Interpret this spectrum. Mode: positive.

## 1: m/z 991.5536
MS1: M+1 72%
104.1071 : 24
184.0729 : 12 = C9H12O4+•
496.3388 : 26
507.2711 : 100 = C29H40NaO6+
Result: Tentatively CCCc1ccc(C2OC(C(O)CO)C3OC(c4ccc(CCC)cc4)OC(CCC)C3O2)cc1 (C29H40O6, [2M+Na]+). Another ion of the same compound would help confirm this. Estimated probability 0.54. Retention time: 115 s. Collision energy 25.

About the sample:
Sample origin: Homo sapiens
Acquired on: ABI Sciex 6600 TripleTOF
Strain: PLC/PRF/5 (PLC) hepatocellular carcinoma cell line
Material: Cultured cells
Genotype: circLARP2 knockout
Sample: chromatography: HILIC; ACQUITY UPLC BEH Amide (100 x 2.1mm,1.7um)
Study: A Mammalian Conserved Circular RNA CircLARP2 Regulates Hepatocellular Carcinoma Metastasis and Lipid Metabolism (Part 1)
